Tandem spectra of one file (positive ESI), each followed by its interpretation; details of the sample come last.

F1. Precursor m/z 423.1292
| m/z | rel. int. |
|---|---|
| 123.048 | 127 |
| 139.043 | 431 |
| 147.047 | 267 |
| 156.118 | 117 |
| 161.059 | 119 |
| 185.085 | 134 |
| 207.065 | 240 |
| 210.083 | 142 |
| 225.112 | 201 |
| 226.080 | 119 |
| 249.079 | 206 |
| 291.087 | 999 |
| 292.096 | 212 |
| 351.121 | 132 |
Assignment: [M+H]+ of C20H22O10; a weak lead is Oc1ccc(C2Oc3cc(OC4OCC(O)C(O)C4O)cc(O)c3CC2O)cc1O or something close to it. Confidence 0.57. Observed at 115 s.
Peak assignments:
  291.087 C15H15O6+
  249.079 C13H13O5+
  225.112 C12H17O4+
  207.065 C11H11O4+
  161.059 C10H9O2+
  147.047 C9H7O2+
Possible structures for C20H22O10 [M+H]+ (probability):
  Oc1cc(O)c2c(c1)OC(c1ccc(O)c(O)c1)C(OC1OCC(O)C(O)C1O)C2 0.09
  Oc1ccc(C2Oc3cc(OC4OCC(O)C(O)C4O)cc(O)c3CC2O)cc1O 0.08
  OCC1OC(Oc2cc(O)c3c(c2)OC(c2ccc(O)c(O)c2)C(O)C3)C(O)C1O 0.06
  other 0.77

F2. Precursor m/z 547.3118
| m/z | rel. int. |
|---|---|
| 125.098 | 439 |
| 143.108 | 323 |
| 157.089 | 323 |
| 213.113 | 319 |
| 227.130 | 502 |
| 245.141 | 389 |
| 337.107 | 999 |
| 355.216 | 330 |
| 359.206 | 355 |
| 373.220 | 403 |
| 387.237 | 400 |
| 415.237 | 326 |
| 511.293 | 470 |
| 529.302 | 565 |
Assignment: Losses from the precursor: H2O to 529.302, 2 H2O to 511.293. Observed at 292 s.

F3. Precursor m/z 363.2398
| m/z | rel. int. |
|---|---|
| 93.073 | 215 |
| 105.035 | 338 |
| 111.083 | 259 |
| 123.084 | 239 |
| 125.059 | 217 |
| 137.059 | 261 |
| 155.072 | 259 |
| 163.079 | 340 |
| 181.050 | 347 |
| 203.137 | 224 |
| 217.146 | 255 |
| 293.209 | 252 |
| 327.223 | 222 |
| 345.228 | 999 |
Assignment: Losses from the precursor: H2O to 345.228. Observed at 226 s.

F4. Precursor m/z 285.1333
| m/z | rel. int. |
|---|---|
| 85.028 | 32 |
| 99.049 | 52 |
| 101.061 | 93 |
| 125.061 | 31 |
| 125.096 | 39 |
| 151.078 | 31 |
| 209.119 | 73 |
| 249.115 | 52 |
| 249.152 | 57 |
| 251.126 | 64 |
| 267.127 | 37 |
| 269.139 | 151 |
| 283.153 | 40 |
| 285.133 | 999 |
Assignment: Composition C12H22NaO6+; not identified further. Another ion of the same compound would help confirm this. Observed at 179 s.

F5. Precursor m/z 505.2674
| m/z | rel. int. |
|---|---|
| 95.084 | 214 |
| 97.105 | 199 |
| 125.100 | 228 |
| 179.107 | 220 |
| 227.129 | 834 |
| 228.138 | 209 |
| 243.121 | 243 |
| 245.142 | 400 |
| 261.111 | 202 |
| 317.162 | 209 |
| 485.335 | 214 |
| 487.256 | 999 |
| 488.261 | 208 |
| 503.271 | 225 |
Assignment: Losses from the precursor: H2O to 487.256. Tentative formulas, best first: C22H42NaO11+ 0.20; C23H38N4NaO7+ 0.12. Observed at 252 s.

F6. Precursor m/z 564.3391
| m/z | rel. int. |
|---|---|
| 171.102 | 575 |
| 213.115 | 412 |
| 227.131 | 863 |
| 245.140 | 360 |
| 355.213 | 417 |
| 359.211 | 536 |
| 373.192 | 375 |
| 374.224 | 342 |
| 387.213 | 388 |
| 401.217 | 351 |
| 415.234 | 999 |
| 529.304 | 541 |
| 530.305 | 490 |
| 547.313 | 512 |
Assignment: Losses from the precursor: NH3 to 547.313, H2O + NH3 to 529.304. Tentative formulas, best first: C27H50NO11+ 0.33; C34H46NO6+ 0.11. Observed at 288 s.

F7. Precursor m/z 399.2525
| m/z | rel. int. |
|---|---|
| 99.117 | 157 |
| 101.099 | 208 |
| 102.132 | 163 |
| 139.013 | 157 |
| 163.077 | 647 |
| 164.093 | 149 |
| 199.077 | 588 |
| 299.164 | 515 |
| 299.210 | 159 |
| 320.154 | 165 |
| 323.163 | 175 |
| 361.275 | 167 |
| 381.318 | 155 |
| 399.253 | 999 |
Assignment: [M+H]+ of C18H39O7P; best candidate, uncertain: Tri(butoxyethyl)phosphate, CCCCOCCOP(=O)(OCCOCCCC)OCCOCCCC. Observed at 369 s.

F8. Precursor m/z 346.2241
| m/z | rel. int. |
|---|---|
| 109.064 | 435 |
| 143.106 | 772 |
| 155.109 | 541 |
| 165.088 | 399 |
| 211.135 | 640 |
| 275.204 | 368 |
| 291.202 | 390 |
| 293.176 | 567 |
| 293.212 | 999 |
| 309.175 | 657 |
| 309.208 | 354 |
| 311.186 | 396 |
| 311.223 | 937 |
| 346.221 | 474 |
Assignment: Tentative composition C17H32NO6+. The call may need more than this one scan. Observed at 203 s.

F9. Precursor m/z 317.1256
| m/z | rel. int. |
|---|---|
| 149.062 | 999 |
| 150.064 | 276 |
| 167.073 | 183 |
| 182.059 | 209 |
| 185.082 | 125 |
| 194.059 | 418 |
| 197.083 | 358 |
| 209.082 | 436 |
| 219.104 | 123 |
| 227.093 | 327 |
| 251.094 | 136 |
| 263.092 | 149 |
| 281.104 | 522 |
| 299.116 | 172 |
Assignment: C14H21O8+; most likely C14H20O8 as [M+H]+. No structure assigned. Confidence 0.88. Observed at 132 s.
Peak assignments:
  299.116 C14H19O7+ loss of H2O
  281.104 C14H17O6+ loss of 2 H2O
  263.092 C14H15O5+ loss of 3 H2O
  251.094 C13H15O5+ loss of CH6O3
  227.093 C11H15O5+ loss of C3H6O3
  219.104 C13H15O3+ loss of CH6O5
  209.082 C11H13O4+
  197.083 C10H13O4+
  185.082 C9H13O4+
  167.073 C9H11O3+
  149.062 C9H9O2+

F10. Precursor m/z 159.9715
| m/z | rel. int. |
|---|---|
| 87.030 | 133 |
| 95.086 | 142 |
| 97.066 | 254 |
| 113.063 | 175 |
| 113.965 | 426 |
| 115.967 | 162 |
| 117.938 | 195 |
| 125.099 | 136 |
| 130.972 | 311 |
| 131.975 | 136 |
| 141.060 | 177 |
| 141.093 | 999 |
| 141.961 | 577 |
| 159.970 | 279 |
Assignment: Losses from the precursor: H2O to 141.961, CH2O2 to 113.965. Observed at 47 s.

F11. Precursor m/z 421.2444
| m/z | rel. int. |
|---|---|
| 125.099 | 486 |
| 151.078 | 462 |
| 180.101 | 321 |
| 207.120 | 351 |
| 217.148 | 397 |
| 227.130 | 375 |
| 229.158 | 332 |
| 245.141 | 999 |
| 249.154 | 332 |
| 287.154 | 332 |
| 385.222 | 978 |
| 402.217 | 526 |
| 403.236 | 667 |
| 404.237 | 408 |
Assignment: Losses from the precursor: H2O to 403.236, 2 H2O to 385.222. Low-mass fragments fit 125.099 C8H13O+. Observed at 215 s.

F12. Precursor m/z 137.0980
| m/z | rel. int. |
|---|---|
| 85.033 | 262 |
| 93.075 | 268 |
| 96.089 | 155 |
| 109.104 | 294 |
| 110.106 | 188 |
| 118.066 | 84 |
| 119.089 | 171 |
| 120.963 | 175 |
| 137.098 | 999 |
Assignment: Tentative composition C9H13O+. Observed at 212 s.

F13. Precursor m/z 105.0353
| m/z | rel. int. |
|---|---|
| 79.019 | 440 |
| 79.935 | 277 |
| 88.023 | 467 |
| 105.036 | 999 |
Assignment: Tentative composition C7H5O+. May be an in-source fragment. Observed at 111 s.

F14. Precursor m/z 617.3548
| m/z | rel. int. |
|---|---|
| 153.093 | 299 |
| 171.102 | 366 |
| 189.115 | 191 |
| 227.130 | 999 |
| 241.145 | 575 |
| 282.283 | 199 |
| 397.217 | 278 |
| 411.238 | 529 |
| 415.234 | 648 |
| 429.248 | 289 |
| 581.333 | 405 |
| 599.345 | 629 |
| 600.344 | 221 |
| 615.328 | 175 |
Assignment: Losses from the precursor: H2O to 599.345, 2 H2O to 581.333. Tentative formulas, best first: C31H54O10P+ 0.16. Observed at 328 s.

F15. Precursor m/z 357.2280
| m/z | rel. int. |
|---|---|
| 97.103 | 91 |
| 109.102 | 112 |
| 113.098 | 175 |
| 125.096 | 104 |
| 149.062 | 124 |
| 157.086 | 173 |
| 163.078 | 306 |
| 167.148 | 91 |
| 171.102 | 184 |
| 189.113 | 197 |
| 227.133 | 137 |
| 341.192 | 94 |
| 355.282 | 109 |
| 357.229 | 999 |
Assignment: Low-mass fragments fit 113.098 C7H13O+, 97.103 C7H13+. Observed at 313 s.

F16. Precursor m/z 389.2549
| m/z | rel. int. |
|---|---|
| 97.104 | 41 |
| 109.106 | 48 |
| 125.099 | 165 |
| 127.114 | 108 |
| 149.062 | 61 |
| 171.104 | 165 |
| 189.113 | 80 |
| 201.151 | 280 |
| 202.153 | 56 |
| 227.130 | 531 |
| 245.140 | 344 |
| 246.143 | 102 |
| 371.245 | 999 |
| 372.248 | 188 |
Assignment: Tentative composition C20H37O7+. Observed at 332 s.
Peak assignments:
  371.245 C20H35O6+ loss of H2O
  245.140 C12H21O5+
  227.130 C12H19O4+
  201.151 C11H21O3+
  189.113 C9H17O4+
  171.104 C9H15O3+
  149.062 C9H9O2+
  127.114 C8H15O+
  125.099 C8H13O+

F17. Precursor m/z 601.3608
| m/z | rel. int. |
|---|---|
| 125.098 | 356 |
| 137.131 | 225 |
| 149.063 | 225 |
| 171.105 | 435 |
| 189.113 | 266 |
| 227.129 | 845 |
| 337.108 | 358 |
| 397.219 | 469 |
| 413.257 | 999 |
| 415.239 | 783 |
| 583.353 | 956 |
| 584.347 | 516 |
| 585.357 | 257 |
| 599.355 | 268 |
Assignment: Losses from the precursor: H2O to 583.353. Observed at 340 s.

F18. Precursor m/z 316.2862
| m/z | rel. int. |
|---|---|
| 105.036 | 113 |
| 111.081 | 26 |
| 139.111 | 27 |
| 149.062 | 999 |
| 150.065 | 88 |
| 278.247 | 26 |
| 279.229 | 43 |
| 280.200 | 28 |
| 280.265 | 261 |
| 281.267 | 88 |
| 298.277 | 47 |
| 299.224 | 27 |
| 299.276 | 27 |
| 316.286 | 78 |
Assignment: C18H38NO3+; most likely C18H37NO3 as [M+H]+. No structure assigned. Much of the strong signal is not assigned to this ion. Observed at 290 s.

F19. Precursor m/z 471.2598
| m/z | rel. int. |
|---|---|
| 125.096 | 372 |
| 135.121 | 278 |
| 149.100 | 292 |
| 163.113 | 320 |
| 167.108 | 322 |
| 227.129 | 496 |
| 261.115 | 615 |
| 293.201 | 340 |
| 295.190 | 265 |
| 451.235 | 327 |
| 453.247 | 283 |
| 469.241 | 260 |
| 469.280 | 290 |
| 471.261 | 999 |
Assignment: Tentative composition C24H39O9+. Another ion of the same compound would help confirm this. Observed at 264 s.

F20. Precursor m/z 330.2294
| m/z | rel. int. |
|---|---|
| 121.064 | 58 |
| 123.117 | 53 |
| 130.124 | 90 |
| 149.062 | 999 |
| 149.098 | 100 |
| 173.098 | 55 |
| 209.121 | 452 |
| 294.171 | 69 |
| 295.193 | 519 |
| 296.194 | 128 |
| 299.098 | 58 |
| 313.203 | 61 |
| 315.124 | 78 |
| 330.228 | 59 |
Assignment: Tentative composition C17H32NO5+. Confidence 0.61. Observed at 229 s.
Peak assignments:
  330.228 precursor
  313.203 C17H29O5+ loss of NH3
  295.193 C17H27O4+ loss of H2O + NH3
  173.098 C12H13O+
  149.098 C10H13O+
  149.062 C9H9O2+
  130.124 C7H16NO+
  123.117 C9H15+

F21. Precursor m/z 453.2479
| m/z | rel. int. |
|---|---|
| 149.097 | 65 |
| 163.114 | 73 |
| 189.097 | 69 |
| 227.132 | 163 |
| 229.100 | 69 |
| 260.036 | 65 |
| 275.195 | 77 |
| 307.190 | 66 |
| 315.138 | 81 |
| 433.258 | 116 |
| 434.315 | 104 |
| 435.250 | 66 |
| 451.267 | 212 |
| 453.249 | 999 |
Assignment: Losses from the precursor: C6H10O4 to 307.190. Observed at 286 s.

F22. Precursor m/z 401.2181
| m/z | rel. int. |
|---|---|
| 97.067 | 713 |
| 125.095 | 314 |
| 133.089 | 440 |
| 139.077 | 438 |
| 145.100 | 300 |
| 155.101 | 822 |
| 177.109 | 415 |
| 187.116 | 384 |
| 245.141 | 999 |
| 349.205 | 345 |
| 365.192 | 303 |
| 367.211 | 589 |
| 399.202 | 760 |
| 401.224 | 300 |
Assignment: Unassigned. Observed at 219 s.

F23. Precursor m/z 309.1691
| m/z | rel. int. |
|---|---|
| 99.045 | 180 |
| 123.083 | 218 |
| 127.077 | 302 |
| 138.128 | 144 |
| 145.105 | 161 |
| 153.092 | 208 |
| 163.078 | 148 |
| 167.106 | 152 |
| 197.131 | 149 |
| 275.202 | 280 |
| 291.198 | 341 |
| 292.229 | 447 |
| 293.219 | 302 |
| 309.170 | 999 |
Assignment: Tentative composition C17H25O5+. The call may need more than this one scan. Observed at 213 s.

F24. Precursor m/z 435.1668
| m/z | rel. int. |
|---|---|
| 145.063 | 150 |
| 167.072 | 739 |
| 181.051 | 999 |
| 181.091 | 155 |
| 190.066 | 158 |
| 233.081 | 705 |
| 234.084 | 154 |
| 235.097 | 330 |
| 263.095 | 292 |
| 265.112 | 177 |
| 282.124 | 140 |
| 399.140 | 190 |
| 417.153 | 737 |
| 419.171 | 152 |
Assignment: Unassigned. Observed at 169 s.

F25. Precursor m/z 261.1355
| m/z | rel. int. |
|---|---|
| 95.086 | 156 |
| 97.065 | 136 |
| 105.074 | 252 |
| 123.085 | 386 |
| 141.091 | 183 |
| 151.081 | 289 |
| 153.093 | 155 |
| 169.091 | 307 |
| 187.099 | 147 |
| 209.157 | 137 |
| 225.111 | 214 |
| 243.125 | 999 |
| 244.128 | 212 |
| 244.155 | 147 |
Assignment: Tentative composition C12H21O6+. Observed at 143 s.

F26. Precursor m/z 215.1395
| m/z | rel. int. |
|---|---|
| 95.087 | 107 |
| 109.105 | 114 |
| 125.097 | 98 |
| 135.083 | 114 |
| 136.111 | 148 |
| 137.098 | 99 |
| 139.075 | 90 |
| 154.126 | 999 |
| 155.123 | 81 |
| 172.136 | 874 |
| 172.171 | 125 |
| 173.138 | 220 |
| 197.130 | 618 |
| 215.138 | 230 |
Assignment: C10H19N2O3+; most likely C10H18N2O3 as [M+H]+. No structure assigned. Confidence 0.90. Observed at 151 s.
Peak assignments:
  197.130 C10H17N2O2+ loss of H2O
  172.136 C9H18NO2+ loss of HNCO
  137.098 C9H13O+ loss of CH6N2O2
  135.083 C9H11O+ loss of CH8N2O2
  125.097 C8H13O+ loss of C2H6N2O2
  95.087 C7H11+
Possible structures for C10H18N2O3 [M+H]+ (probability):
  Dethiobiotin, CC1NC(=O)NC1CCCCCC(=O)O 0.36
  2-[1-[(carbamoylamino)methyl]cyclohexyl]acetic acid, NC(=O)NCC1(CC(=O)O)CCCCC1 0.16
  other 0.48

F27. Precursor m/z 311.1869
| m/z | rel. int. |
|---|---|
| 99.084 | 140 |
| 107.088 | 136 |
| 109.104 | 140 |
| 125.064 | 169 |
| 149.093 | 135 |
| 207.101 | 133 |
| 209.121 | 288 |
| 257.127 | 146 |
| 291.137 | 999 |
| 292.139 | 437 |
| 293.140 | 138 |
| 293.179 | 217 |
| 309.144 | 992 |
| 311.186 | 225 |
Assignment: Tentative composition C17H27O5+. The call may need more than this one scan. Much of the strong signal is not assigned to this ion. Observed at 190 s.

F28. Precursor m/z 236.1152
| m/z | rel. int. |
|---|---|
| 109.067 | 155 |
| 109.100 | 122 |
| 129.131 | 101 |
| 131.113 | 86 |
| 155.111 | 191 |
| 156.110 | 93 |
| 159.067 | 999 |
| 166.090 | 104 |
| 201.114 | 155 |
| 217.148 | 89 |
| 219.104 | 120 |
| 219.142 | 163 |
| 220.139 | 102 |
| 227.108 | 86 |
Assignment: Low-mass fragments fit 109.067 C7H9O+. Observed at 170 s.

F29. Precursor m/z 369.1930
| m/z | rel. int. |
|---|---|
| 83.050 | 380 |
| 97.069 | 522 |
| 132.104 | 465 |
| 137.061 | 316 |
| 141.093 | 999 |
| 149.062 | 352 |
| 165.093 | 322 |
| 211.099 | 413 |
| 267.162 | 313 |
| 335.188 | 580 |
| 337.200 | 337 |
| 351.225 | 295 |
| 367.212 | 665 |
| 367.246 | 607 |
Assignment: Low-mass fragments fit 132.104 C6H14NO2+. Observed at 234 s.

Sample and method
Organism: Homo sapiens
MS platform: maXis
Study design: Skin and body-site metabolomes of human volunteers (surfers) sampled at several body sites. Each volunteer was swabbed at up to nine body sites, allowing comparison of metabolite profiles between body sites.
Preparation in this study: Swab samples, reversed-phase C18 column, positive ion mode LC-MS on a maXis qTOF instrument.
Method: C18 column, positive mode, maXis
Material: swab, nose
Title: Surferbiome Morocco
Keywords: surferbiome, americangut
